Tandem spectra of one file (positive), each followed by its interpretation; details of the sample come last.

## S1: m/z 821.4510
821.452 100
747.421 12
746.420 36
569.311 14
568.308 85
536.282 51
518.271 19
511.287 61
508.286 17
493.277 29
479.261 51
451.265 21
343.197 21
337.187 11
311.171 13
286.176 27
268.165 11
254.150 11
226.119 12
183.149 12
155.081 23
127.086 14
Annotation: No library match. No confident formula. Neutral losses: C2H5NO2 to 746.420. Low-mass fragments fit 155.081 C7H11N2O2+, 127.086 C6H11N2O+. Elutes at 154 s.

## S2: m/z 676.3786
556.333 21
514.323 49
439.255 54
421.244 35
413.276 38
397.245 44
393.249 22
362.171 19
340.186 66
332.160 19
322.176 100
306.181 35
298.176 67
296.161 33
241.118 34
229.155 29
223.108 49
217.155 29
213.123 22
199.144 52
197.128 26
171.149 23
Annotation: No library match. No confident formula. Elutes at 156 s.

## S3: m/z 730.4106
730.411 100 precursor
687.387 15
686.385 65 C32H53N7NaO8+
633.359 4
589.331 5 C27H46N6NaO7+
Annotation: Likely CC(C)C(NC(=O)C(NC(=O)C1CCCN1C(=O)C(N)C(C)O)C(C)C)C(=O)NC(C(=O)N1CCCC1C(=O)N1CCCC1C(=O)O)C(C)C or a close isomer (C34H57N7O9, [M+Na]+). Another ion of the same compound would help confirm this. Elutes at 158 s.

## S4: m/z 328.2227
328.223 15 precursor
231.170 8 C11H23N2O3+
230.158 8
229.155 100 C11H21N2O3+
220.065 3
215.139 4 C10H19N2O3+
211.144 11 C11H19N2O2+
198.132 2
198.076 7 C9H12NO4+
197.128 34 C10H17N2O2+
184.152 3
183.149 27 C10H19N2O+
171.076 3
170.137 3
170.081 8 C8H12NO3+
169.133 60 C9H17N2O+
158.096 4 C11H12N+
120.081 4 C8H10N+
Annotation: Likely formula C16H29N3O4 ([M+H]+, ion C16H30N3O4+). Elutes at 159 s.
Chance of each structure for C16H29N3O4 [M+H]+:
Diprotin B, CC(C)CC(NC(=O)C1CCCN1C(=O)C(N)C(C)C)C(=O)O: 0.19
CCC(C)C(NC(=O)C1CCCN1C(=O)C(N)C(C)C)C(=O)O: 0.09
something else: 0.72

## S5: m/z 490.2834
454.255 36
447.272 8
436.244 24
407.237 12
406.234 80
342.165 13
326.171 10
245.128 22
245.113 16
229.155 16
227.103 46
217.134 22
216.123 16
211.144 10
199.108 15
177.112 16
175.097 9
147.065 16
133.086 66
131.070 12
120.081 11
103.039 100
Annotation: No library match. No confident formula. Low-mass fragments fit 133.086 C6H13O3+, 131.070 C6H11O3+, 120.081 C8H10N+, 103.039 C4H7O3+. Elutes at 159 s.

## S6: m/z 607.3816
396.268 3
395.265 22 C20H35N4O4+
368.274 3
367.271 26
364.184 5 C13H26N5O7+
312.192 3
297.201 7
296.197 73 C15H26N3O3+
265.155 3
229.155 3
214.127 4
213.123 100 C10H17N2O3+
197.128 36 C10H17N2O2+
183.149 3
171.149 3
169.134 16 C9H17N2O+
166.086 4
136.076 3
120.081 3
118.086 4
116.071 6 C5H10NO2+
110.071 3
Annotation: [M+H]+ of C30H50N6O7; a weak lead is CC(C)C(NC(=O)C1CCCN1)C(=O)NC(C(=O)NC(C(=O)N1CCCC1C(=O)N1CCCC1C(=O)O)C(C)C)C(C)C or something close to it. Class: Polypeptides. Elutes at 160 s.
Chance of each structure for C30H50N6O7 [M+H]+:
CC(C)C(NC(=O)C1CCCN1)C(=O)NC(C(=O)NC(C(=O)N1CCCC1C(=O)N1CCCC1C(=O)O)C(C)C)C(C)C: 0.65
CC(C)C(N)C(=O)N1CCCC1C(=O)NC(C(=O)NC(C(=O)N1CCCC1C(=O)N1CCCC1C(=O)O)C(C)C)C(C)C (in silico): 0.04
something else: 0.31

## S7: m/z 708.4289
497.316 11
496.313 54 C24H42N5O6+
479.306 6
478.302 36
469.321 5
468.318 26
398.248 13
397.244 100
395.265 19
379.234 15
369.250 16
312.191 8 C15H26N3O4+
300.191 5 C14H26N3O4+
298.176 37 C14H24N3O4+
296.197 31 C15H26N3O3+
280.166 10 C14H22N3O3+
213.123 88 C10H17N2O3+
199.144 6 C10H19N2O2+
199.108 6 C9H15N2O3+
197.128 30 C10H17N2O2+
169.133 12 C9H17N2O+
116.071 6 C5H10NO2+
Annotation: Likely CC(C)C(NC(=O)C(NC(=O)C1CCCN1C(=O)C(N)C(C)O)C(C)C)C(=O)NC(C(=O)N1CCCC1C(=O)N1CCCC1C(=O)O)C(C)C or a close isomer (C34H57N7O9, [M+H]+). Elutes at 162 s.
Chance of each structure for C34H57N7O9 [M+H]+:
CC(C)C(NC(=O)C(NC(=O)C1CCCN1C(=O)C(N)C(C)O)C(C)C)C(=O)NC(C(=O)N1CCCC1C(=O)N1CCCC1C(=O)O)C(C)C: 0.80
something else: 0.20

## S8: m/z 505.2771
462.290 18
461.287 100 C23H37N6O4+
444.260 8 C23H34N5O4+
418.245 4 C21H32N5O4+
400.234 6 C21H30N5O3+
391.197 4 C19H27N4O5+
331.176 6 C17H23N4O3+
322.188 4 C15H24N5O3+
305.161 3
294.145 4
287.175 10 C17H23N2O2+
259.181 24 C16H23N2O+
245.129 3
233.165 5 C14H21N2O+
211.144 6 C11H19N2O2+
183.149 4
175.119 41 C6H15N4O2+
158.092 8 C6H12N3O2+
147.076 4 C5H11N2O3+
146.096 7 C10H12N+
120.081 5 C8H10N+
103.039 10 C4H7O3+
Annotation: Likely formula C24H36N6O6 ([M+H]+, ion C24H37N6O6+). Elutes at 162 s.

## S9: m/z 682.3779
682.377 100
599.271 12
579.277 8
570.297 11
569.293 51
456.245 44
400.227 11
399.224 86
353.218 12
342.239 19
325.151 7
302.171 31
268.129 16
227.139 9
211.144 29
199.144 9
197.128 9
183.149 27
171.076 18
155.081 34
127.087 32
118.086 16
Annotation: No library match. Tentative formulas, best first: C30H56N3O14+ 0.09. Low-mass fragments fit 171.076 C7H11N2O3+, 155.081 C7H11N2O2+, 127.087 C6H11N2O+, 118.086 C5H12NO2+. Elutes at 163 s.

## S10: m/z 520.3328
503.306 4 C22H47O12+
390.166 3
358.197 16
263.139 4
261.124 6
243.134 5
233.129 9
227.103 12
221.138 4 C10H21O5+
199.108 3
177.112 26 C8H17O4+
175.097 3
136.076 6
134.089 3
133.086 100 C6H13O3+
131.070 4 C6H11O3+
Annotation: Likely undecaethylene glycol, OCCOCCOCCOCCOCCOCCOCCOCCOCCOCCOCCO or a close isomer (C22H46O12, [M+NH4]+). Class: Organooxygen compounds. Elutes at 163 s.
Chance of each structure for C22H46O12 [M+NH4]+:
undecaethylene glycol, OCCOCCOCCOCCOCCOCCOCCOCCOCCOCCOCCO: 0.39
something else: 0.61

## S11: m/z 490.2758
472.266 13 C22H38N3O8+
455.258 15
454.255 83 C22H36N3O7+
436.245 30 C22H34N3O6+
407.237 13
406.234 82 C21H32N3O5+
370.234 46 C18H32N3O5+
337.176 25
328.223 48 C16H30N3O4+
309.181 41 C16H25N2O4+
253.155 52 C13H21N2O3+
245.128 12 C14H17N2O2+
235.144 31 C13H19N2O2+
232.118 23 C10H18NO5+
231.170 21 C11H23N2O3+
229.155 29 C11H21N2O3+
225.160 100 C12H21N2O2+
224.092 13 C11H14NO4+
217.134 17 C13H17N2O+
211.144 59 C11H19N2O2+
183.149 46 C10H19N2O+
112.076 82 C6H10NO+
Annotation: Ion formula probably C22H40N3O9+. A better scan would help confirm this. Elutes at 163 s.

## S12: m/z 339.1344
339.134 99 precursor
320.112 3
303.106 5
302.102 9
284.092 3
277.154 3
275.111 4
274.107 9 C15H16NO4+
257.100 15
256.097 31 C15H14NO3+
232.133 4
197.128 4
192.085 6
191.081 100 C10H11N2O2+
166.086 12 C9H12NO2+
163.087 14 C9H11N2O+
155.034 3
131.049 8 C9H7O+
121.084 5
120.081 26 C8H10N+
116.071 15 C5H10NO2+
103.054 6 C8H7+
Annotation: Likely formula C19H18N2O4 ([M+H]+, ion C19H19N2O4+). A better scan would help confirm this. Elutes at 164 s.

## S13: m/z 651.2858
567.244 6
532.248 6
531.245 30
513.235 4
489.234 11 C24H33N4O7+
371.160 6 C20H23N2O5+
343.166 25
342.166 100 C15H24N3O6+
325.155 9 C19H21N2O3+
295.143 7 C18H19N2O2+
288.142 7
287.139 54 C16H19N2O3+
282.133 5 C14H20NO5+
260.148 8
259.144 80 C15H19N2O2+
246.113 6 C14H16NO3+
245.128 11 C14H17N2O2+
245.113 40 C10H17N2O5+
217.133 13 C13H17N2O+
162.091 43 C10H12NO+
126.055 7 C6H8NO2+
120.081 5 C8H10N+
Annotation: Ion formula probably C30H43N4O12+. Elutes at 166 s.

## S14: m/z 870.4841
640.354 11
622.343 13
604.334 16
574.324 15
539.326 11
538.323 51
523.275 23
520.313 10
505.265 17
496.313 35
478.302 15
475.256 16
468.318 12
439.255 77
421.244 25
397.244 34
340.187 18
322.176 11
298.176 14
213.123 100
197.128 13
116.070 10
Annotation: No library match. No confident formula. Low-mass fragments fit 116.070 C5H10NO2+. Elutes at 168 s.

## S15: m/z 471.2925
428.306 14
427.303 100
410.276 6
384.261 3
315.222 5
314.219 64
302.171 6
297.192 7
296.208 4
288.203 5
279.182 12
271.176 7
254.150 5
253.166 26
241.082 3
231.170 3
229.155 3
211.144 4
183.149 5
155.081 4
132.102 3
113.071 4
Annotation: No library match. No confident formula. Neutral losses: CO2 to 427.303. Elutes at 169 s.

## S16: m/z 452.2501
408.260 14 C20H34N5O4+
347.208 7 C18H27N4O3+
296.180 4
295.176 37 C14H23N4O3+
278.169 4
277.166 40
269.161 6 C12H21N4O3+
250.175 7
249.171 86 C13H21N4O+
235.127 7
234.124 100 C12H16N3O2+
164.082 4 C8H10N3O+
136.087 6 C7H10N3+
112.112 3
110.071 10 C5H8N3+
Annotation: Ion formula probably C21H34N5O6+. Elutes at 170 s.

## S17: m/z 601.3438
566.326 9
565.323 39 C28H45N4O8+
548.316 17
547.312 78 C28H43N4O7+
529.302 8
518.305 17
517.302 100
452.239 9 C22H34N3O7+
337.176 23 C17H25N2O5+
326.207 68 C16H28N3O4+
319.165 39 C17H23N2O4+
309.181 67 C16H25N2O4+
292.174 8
291.170 85 C16H23N2O3+
289.154 36 C16H21N2O3+
261.160 57 C15H21N2O2+
248.149 16 C11H22NO5+
230.139 33 C11H20NO4+
229.155 26 C11H21N2O3+
212.128 9 C11H18NO3+
211.144 9 C11H19N2O2+
194.117 14 C11H16NO2+
Annotation: Likely formula C28H48N4O10 ([M+H]+, ion C28H49N4O10+). Elutes at 171 s.

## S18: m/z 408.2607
408.261 12 precursor
347.207 7 C18H27N4O3+
323.196 6
295.176 35 C14H23N4O3+
277.166 38 C14H21N4O2+
269.160 6 C12H21N4O3+
250.174 7
249.171 81 C13H21N4O+
235.127 7
234.123 100 C12H16N3O2+
234.112 18 C13H16NO3+
216.101 6 C13H14NO2+
215.139 5 C10H19N2O3+
166.086 5 C9H12NO2+
148.060 15 C5H10NO4+
136.087 7 C7H10N3+
136.075 6 C8H10NO+
130.050 5 C5H8NO3+
126.091 5 C7H12NO+
120.081 52 C8H10N+
116.070 7 C5H10NO2+
110.071 14 C5H8N3+
Annotation: Likely formula C20H33N5O4 ([M+H]+, ion C20H34N5O4+). Elutes at 171 s.

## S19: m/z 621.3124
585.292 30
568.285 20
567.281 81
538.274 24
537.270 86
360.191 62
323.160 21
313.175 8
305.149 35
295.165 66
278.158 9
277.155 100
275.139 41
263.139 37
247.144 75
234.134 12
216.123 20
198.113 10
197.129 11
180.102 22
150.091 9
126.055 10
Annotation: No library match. No confident formula. Neutral losses: 2 H2O to 585.292, 3 H2O to 567.281. Low-mass fragments fit 150.091 C9H12NO+, 126.055 C6H8NO2+. Elutes at 171 s.

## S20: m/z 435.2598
435.259 4 precursor
367.097 4
320.197 4
274.107 4 C15H16NO4+
261.134 7 C13H17N4O2+
232.097 9 C13H14NO3+
228.102 3
226.127 8
225.123 100 C11H17N2O3+
224.148 7
223.144 82 C12H19N2O2+
223.108 3
213.123 4
197.092 5 C9H13N2O3+
196.153 4
195.149 51 C11H19N2O+
184.061 3
168.158 4
167.154 66 C10H19N2+
166.086 8 C9H12NO2+
128.071 15 C6H10NO2+
120.081 13 C8H10N+
Annotation: Likely formula C22H34N4O5 ([M+H]+, ion C22H35N4O5+). Elutes at 181 s.

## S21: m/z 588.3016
588.303 11 precursor
392.181 8 C19H26N3O6+
374.171 13 C19H24N3O5+
345.185 9
344.181 78 C15H26N3O6+
327.175 11
326.171 100 C15H24N3O5+
298.176 10 C14H24N3O4+
264.142 8
263.139 100 C14H19N2O3+
245.128 12 C14H17N2O2+
229.118 13 C10H17N2O4+
227.103 66 C10H15N2O4+
217.133 15 C13H17N2O+
209.092 22 C10H13N2O3+
199.108 17 C9H15N2O3+
197.128 86 C10H17N2O2+
181.097 8 C9H13N2O2+
169.134 85 C9H17N2O+
166.086 83 C9H12NO2+
120.081 26 C8H10N+
116.070 7 C5H10NO2+
Annotation: Likely CC(C)C(NC(=O)C1CCCN1)C(=O)NC(CCC(=O)O)C(=O)N1CCCC1C(=O)NC(Cc1ccccc1)C(=O)O or a close isomer (C29H41N5O8, [M+H]+). Elutes at 183 s.
Chance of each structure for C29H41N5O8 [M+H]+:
CC(C)C(NC(=O)C1CCCN1)C(=O)NC(CCC(=O)O)C(=O)N1CCCC1C(=O)NC(Cc1ccccc1)C(=O)O: 0.77
something else: 0.23

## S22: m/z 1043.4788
646.319 11 C29H48N3O13+
534.239 13
533.235 100
515.225 12
511.251 54
494.225 9
483.254 11
466.229 9
436.183 7
428.193 16
410.183 6
398.167 43
396.224 22
381.141 7
341.161 12
284.139 42 C16H18N3O2+
284.124 9 C12H18N3O5+
283.141 14 C12H19N4O4+
266.114 6 C12H16N3O4+
256.145 19 C15H18N3O+
228.134 8 C10H18N3O3+
125.071 7 C6H9N2O+
Annotation: Ion formula probably C50H71N6O18+. Another ion of the same compound would help confirm this. Elutes at 186 s.

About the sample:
Organism: Rhodococcus sp. OK302
MS platform: Q Exactive
Study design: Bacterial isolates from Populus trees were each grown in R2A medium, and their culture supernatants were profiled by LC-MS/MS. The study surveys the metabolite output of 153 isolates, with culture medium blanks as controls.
Medium: R2A
Strain: Rhodococcus sp. OK302
Extract: methanol-water (1:1)
Method: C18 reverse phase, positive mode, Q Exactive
Material: culture supernatant
Study: Populus trees 153 microbial isolates
